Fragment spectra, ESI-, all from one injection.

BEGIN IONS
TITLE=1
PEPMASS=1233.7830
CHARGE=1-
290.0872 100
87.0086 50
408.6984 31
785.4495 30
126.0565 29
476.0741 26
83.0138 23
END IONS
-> C63H113N2O21-; most likely C63H114N2O21 as [M-H]-. No structure assigned. Class: Sphingolipids. Retention time: 1078 s. Collision energy 30.
Structure candidates for C63H114N2O21 [M-H]-, most likely first: GM3 d20:1/20:1, CCCCCCCCC=CCCCCCCCCCC(=O)NC(COC1OC(CO)C(OC2OC(CO)C(O)C(OC3(C(=O)O)CC(O)C(NC(C)=O)C(C(O)C(O)CO)O3)C2O)C(O)C1O)C(O)C=CCCCCCCCCCCCCCCC (0.12); GM3 d18:0/22:2, CCCCCC=CCC=CCCCCCCCCCCCC(=O)NC(COC1OC(CO)C(OC2OC(CO)C(O)C(OC3(C(=O)O)CC(O)C(NC(C)=O)C(C(O)C(O)CO)O3)C2O)C(O)C1O)C(O)CCCCCCCCCCCCCCC (0.09); something else (0.79)
Assigned peaks: 83.0138 = C4H3O2-; 87.0086 = C3H3O3-; 126.0565 = C6H8NO2-; 290.0872 = C11H16NO8-; 476.0741 = C10H22NO20-; 785.4495 = C32H69N2O19-

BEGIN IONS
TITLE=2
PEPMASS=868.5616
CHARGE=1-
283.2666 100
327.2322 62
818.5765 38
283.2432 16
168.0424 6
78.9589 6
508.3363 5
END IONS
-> Best ion formula, uncertain: C48H84ClNO8P-. Retention time: 1075 s. Collision energy 30.

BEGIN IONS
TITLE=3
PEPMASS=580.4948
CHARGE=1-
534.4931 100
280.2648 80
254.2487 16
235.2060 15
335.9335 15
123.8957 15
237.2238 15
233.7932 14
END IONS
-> The ion is C35H66NO5-. This scan alone may not settle the call. Retention time: 1074 s. Collision energy 30.

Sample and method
Instrument: Thermo Q Exactive Orbitrap
Run type: pooled QC
Method: negative mode
Sample: treatment: Control Diet; chromatography: Reversed phase; Imtakt Cadenza CD-C18 (150 x 2.1mm, 3um); genotype: CHCHD10 S55L Het
Data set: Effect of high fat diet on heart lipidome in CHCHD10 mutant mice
